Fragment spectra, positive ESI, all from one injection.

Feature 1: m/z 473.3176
s [> 20 %]: 57.071 [C4H9+],74.097,249.067 [C13H14O3P+],305.130 [C17H22O3P+],361.192 [C21H30O3P+],417.255 [C25H38O3P+]
C29H46O3P+; most likely C29H45O3P as [M+H]+. No structure assigned. Likely class: Benzene and substituted derivatives. Retention 6.4 min.
Candidates for C29H45O3P [M+H]+, with the chance of each: 0.12 bis(2,4-ditert-butylphenyl) methyl phosphite, COP(Oc1ccc(C(C)(C)C)cc1C(C)(C)C)Oc1ccc(C(C)(C)C)cc1C(C)(C)C; 0.10 CC(C)(C)c1ccc(OP(C)(=O)Oc2ccc(C(C)(C)C)cc2C(C)(C)C)c(C(C)(C)C)c1; 0.78 something else

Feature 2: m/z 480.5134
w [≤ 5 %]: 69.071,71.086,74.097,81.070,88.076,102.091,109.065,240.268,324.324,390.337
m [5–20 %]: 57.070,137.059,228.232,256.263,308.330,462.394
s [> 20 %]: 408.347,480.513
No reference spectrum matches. No formula scored well. Fragments with one fitting formula: 109.065 C7H9O+, 102.091 C5H12NO+, 88.076 C4H10NO+, 81.070 C6H9+, 74.097 C4H12N+, 71.086 C5H11+. Retention 6.4 min.

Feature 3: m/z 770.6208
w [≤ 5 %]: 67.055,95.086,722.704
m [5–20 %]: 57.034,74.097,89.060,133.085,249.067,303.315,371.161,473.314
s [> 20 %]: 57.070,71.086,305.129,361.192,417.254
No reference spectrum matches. No formula scored well. Fragments with one fitting formula: 89.060 C4H9O2+, 74.097 C4H12N+, 71.086 C5H11+. Often a marker: 89.060 (polyethylene glycol unit); isomers are possible. Retention 6.3 min.

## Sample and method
Organism or sample type: Streptomyces sp.
Acquired on: Q Exactive HF
Sample metadata: method: high mass range acquisition
Data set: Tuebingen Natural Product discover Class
Keywords: Natural compounds, Streptomyces
MassIVE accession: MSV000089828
